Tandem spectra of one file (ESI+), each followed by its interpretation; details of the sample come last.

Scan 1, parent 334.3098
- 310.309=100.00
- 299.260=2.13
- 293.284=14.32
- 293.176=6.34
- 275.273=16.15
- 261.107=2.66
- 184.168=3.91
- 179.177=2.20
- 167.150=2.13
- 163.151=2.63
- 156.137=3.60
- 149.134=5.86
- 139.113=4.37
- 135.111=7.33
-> Ion formula probably C22H40NO+. May be an in-source fragment. tR 3.6 min.

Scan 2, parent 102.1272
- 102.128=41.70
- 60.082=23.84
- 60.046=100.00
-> Ion formula probably C6H16N+. Some main peaks are unassigned, so the spectrum may be mixed. tR 3.5 min.

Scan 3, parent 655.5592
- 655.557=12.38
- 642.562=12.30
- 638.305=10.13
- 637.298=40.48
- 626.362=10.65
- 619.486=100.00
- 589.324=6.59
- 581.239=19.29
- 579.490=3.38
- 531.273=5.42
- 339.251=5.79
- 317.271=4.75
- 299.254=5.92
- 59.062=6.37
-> Ion formula probably C38H75N2O6+. Another ion of the same compound would help confirm this. Some main peaks are unassigned, so the spectrum may be mixed. tR 3.0 min.

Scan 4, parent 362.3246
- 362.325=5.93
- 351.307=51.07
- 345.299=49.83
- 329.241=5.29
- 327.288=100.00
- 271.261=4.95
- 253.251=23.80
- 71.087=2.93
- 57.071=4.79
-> Likely the lipid MG 17:0 (C20H40O4, [M+NH4]+). (p = 0.81). tR 3.2 min.
Fragment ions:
- 253.251 = C17H33O+ loss of C3H11NO3
- 271.261 = C17H35O2+ loss of C3H9NO2
- 327.288 = C20H39O3+ loss of H2O + NH3
- 345.299 = C20H41O4+ loss of NH3
- 362.325 = C20H44NO4+ (precursor)

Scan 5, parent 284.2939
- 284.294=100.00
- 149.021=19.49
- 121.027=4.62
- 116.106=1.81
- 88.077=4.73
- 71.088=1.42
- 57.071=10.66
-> Ion C18H38NO+, likely [M+H]+ of C18H37NO; structure open. tR 3.5 min.

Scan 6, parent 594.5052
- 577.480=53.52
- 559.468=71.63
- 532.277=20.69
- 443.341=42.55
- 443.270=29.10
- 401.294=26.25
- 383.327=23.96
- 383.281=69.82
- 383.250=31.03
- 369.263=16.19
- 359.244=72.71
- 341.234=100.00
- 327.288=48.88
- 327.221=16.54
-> Ion formula probably C36H68NO5+. tR 3.2 min.

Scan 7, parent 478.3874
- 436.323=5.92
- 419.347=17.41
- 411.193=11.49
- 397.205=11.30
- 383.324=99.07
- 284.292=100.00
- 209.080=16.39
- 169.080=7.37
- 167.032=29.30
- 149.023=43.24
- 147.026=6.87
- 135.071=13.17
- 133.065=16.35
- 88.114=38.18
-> Ion formula probably C29H52NO4+. (p = 0.74). tR 3.0 min.
Fragment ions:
- 133.065 = C9H9O+
- 149.023 = C8H5O3+
- 167.032 = C8H7O4+
- 209.080 = C11H13O4+
- 284.292 = C18H38NO+ loss of C11H14O3
- 419.347 = C27H47O3+ loss of C2H5NO

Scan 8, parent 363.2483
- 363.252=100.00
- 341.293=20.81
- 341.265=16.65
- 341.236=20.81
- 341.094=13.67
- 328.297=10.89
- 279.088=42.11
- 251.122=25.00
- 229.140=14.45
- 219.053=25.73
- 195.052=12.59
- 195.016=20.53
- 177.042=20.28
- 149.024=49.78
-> Ion formula probably C20H36NaO4+. Some main peaks are unassigned, so the spectrum may be mixed. tR 3.5 min.

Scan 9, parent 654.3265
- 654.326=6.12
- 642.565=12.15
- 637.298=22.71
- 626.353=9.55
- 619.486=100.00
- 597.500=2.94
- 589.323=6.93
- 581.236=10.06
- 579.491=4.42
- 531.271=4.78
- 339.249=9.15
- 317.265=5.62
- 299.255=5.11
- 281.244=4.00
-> Ion formula probably C33H54NO8P2+. This scan alone may not settle the call. Some main peaks are unassigned, so the spectrum may be mixed. tR 3.0 min.

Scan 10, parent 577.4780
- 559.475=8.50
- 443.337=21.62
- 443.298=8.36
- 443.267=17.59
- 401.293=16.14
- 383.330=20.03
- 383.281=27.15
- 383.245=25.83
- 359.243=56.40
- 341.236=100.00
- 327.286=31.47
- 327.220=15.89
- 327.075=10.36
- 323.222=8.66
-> Ion formula probably C36H65O5+. This scan alone may not settle the call. Some main peaks are unassigned, so the spectrum may be mixed. tR 3.2 min.

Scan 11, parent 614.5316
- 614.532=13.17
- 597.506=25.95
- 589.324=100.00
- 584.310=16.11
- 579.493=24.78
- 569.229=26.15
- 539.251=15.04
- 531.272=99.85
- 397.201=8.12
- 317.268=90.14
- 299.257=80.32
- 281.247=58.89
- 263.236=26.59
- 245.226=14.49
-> Ion formula probably C36H72NO6+. (p = 0.70). tR 3.0 min.
Fragment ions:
- 245.226 = C18H29+
- 263.236 = C18H31O+
- 281.247 = C18H33O2+
- 299.257 = C18H35O3+
- 317.268 = C18H37O4+
- 579.493 = C36H67O5+ loss of H2O + NH3
- 597.506 = C36H69O6+ loss of NH3
- 614.532 = C36H72NO6+ (precursor)

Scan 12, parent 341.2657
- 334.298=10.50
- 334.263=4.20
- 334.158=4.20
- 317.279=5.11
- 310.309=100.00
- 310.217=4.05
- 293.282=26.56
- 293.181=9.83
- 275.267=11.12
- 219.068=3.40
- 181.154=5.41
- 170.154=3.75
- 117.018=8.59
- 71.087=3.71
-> Ion formula probably C20H37O4+. This scan alone may not settle the call. Some main peaks are unassigned, so the spectrum may be mixed. tR 3.6 min.

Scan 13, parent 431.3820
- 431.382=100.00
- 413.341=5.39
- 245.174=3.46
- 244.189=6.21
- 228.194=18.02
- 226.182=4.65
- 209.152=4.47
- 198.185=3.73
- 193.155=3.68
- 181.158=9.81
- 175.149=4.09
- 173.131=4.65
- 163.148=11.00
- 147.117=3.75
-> Tentative formulas, best first: C24H51N2O4+, score 0.78. Assuming C24H51N2O4+: main product ions: 245.174 C13H25O4+, 244.189 C13H26NO3+, 228.194 C13H26NO2+, 209.152 C13H21O2+, 198.185 C12H24NO+, 193.155 C8H21N2O3+, 181.158 C12H21O+, 175.149 C13H19+, 173.131 C13H17+, 163.148 C12H19+, 147.117 C11H15+. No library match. tR 3.4 min.

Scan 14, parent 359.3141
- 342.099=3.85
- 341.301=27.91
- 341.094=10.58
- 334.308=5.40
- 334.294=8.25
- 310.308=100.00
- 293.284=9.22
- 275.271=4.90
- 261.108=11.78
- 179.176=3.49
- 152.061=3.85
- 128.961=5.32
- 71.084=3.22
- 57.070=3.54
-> Ion formula C21H43O4+; adduct and structure open. This scan alone may not settle the call. tR 3.6 min.

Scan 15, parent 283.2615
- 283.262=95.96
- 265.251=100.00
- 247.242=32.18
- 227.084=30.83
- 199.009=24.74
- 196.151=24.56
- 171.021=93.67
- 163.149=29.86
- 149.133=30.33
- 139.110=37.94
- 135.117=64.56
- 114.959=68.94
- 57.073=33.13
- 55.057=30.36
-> Ion C18H35O2+, likely [M+H]+ of C18H34O2; structure open. tR 3.1 min.

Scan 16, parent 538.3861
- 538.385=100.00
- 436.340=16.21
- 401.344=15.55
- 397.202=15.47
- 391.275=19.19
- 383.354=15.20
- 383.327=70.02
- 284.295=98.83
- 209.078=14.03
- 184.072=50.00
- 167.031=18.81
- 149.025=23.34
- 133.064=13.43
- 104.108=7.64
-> Ion C27H57NO7P+, likely [M+H]+ of C27H56NO7P; structure open. This scan alone may not settle the call. (p = 0.87). tR 3.0 min.
Fragment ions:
- 133.064 = C9H9O+
- 184.072 = C5H15NO4P+
- 284.295 = C18H38NO+
- 383.354 = C24H47O3+ loss of C3H10NO4P
- 436.340 = C26H46NO4+ loss of CH11O3P
- 538.385 = C27H57NO7P+ (precursor)

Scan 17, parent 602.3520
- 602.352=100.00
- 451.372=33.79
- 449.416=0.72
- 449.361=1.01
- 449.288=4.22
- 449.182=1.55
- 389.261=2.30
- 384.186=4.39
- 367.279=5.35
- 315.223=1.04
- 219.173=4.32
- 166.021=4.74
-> Ion formula probably C34H49N3NaO5+. Another ion of the same compound would help confirm this. tR 3.3 min.

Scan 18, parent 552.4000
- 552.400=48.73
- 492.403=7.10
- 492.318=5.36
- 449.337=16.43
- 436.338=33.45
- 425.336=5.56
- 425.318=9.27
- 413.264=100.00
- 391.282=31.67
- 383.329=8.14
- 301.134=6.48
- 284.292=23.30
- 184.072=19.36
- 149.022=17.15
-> A weak lead: LPC 20:0, C28H58NO7P, [M+H]+. This scan alone may not settle the call. (p = 0.66). tR 3.5 min.
Fragment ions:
- 149.022 = C8H5O3+
- 184.072 = C5H15NO4P+
- 284.292 = C18H38NO+
- 383.329 = C27H43O+ loss of CH16NO6P
- 413.264 = C19H42O7P+ loss of C9H17N
- 425.318 = C25H46O3P+ loss of C3H13NO4
- 425.336 = C22H50O5P+ loss of C6H9NO2
- 449.337 = C24H50O5P+ loss of C4H9NO2
- 552.400 = C28H59NO7P+ (precursor)

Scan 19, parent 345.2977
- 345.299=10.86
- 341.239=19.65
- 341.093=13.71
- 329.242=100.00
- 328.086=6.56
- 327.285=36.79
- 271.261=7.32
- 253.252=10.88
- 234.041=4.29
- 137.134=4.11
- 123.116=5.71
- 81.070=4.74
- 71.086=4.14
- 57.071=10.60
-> Ion formula C20H41O4+; adduct and structure open. This scan alone may not settle the call. Some main peaks are unassigned, so the spectrum may be mixed. tR 3.2 min.

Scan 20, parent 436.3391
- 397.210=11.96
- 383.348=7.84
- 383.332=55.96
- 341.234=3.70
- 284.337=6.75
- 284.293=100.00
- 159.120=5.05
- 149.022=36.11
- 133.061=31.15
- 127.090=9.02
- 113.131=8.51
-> Ion formula probably C26H46NO4+. This scan alone may not settle the call. (p = 0.84). tR 3.0 min.
Fragment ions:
- 113.131 = C8H17+
- 149.022 = C8H5O3+
- 284.293 = C18H38NO+ loss of C8H8O3

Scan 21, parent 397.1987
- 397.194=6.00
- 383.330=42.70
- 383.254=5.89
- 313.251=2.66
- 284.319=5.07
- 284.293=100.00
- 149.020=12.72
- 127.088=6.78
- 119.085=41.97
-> Ion formula C24H29O5+; adduct and structure open. This scan alone may not settle the call. Some main peaks are unassigned, so the spectrum may be mixed. tR 3.0 min.

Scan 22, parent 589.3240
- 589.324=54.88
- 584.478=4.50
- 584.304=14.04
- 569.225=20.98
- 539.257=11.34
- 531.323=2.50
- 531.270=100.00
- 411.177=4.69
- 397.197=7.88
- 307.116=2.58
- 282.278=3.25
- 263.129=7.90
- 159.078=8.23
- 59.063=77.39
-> Ion formula probably C35H45N2O6+. Another ion of the same compound would help confirm this. tR 3.0 min.

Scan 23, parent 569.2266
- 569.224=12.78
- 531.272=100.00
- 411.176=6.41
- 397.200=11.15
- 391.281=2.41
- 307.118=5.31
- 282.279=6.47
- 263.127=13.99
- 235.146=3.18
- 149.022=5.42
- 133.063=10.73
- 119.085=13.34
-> Ion formula probably C33H38KO6+. Another ion of the same compound would help confirm this. Some main peaks are unassigned, so the spectrum may be mixed. tR 2.9 min.

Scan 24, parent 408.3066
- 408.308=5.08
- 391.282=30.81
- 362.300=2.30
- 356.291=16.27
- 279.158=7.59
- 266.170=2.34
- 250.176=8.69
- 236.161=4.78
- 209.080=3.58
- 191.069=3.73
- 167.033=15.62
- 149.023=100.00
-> Ion C24H42NO4+, likely [M+NH4]+ of C24H38O4; structure open. Likely class: Benzene and substituted derivatives. (p = 0.86). tR 3.4 min.
Ranked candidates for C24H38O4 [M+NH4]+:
- Bis(2-ethylhexyl) terephthalate, CCCCC(CC)COC(=O)c1ccc(C(=O)OCC(CC)CCCC)cc1 (30%)
- bis(2-ethylhexyl) benzene-1,3-dicarboxylate, CCCCC(CC)COC(=O)c1cccc(C(=O)OCC(CC)CCCC)c1 (9%)
- dioctyl benzene-1,4-dicarboxylate, CCCCCCCCOC(=O)c1ccc(C(=O)OCCCCCCCC)cc1 (6%)
- bis(6-methylheptyl) benzene-1,3-dicarboxylate, CC(C)CCCCCOC(=O)c1cccc(C(=O)OCCCCCC(C)C)c1 (4%)
- dioctyl benzene-1,3-dicarboxylate, CCCCCCCCOC(=O)c1cccc(C(=O)OCCCCCCCC)c1 (4%)
- none of these (47%)
Fragment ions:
- 149.023 = C8H5O3+
- 167.033 = C8H7O4+
- 279.158 = C16H23O4+ loss of C8H19N
- 391.282 = C24H39O4+ loss of NH3
- 408.308 = C24H42NO4+ (precursor)

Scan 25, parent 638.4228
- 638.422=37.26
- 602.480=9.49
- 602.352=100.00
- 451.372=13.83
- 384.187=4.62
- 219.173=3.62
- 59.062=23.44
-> Ion formula probably C36H56N5O5+. Another ion of the same compound would help confirm this. Some main peaks are unassigned, so the spectrum may be mixed. tR 3.3 min.

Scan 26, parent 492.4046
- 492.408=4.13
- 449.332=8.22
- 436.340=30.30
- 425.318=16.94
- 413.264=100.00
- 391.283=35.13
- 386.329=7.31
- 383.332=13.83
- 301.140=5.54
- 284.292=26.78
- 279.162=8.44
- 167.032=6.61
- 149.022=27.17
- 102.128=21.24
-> Ion formula probably C30H54NO4+. This scan alone may not settle the call. (p = 0.77). tR 3.5 min.
Fragment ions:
- 102.128 = C6H16N+
- 149.022 = C8H5O3+
- 167.032 = C8H7O4+
- 284.292 = C18H38NO+
- 383.332 = C27H43O+ loss of C3H11NO3
- 391.283 = C24H39O4+ loss of C6H15N
- 436.340 = C26H46NO4+ loss of C4H8
- 492.408 = C30H54NO4+ (precursor)

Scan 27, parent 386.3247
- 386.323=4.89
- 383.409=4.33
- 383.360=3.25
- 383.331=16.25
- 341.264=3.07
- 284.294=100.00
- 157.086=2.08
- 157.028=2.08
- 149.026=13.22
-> Ion formula probably C22H44NO4+. (p = 0.70). tR 3.5 min.
Fragment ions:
- 284.294 = C18H38NO+ loss of C4H6O3
- 386.323 = C22H44NO4+ (precursor)

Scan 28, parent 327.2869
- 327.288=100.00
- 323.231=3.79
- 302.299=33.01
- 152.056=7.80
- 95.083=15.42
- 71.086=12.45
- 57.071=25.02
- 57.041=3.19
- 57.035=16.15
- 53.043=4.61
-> Ion formula probably C20H39O3+. This scan alone may not settle the call. tR 3.2 min.

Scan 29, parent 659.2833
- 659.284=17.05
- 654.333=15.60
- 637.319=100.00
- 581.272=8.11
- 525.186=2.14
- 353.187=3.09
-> Ion formula probably C33H50NaO8P2+. Some main peaks are unassigned, so the spectrum may be mixed. tR 3.5 min.

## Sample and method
Organism or sample type: Homo sapiens
Sample: material: plasma
Data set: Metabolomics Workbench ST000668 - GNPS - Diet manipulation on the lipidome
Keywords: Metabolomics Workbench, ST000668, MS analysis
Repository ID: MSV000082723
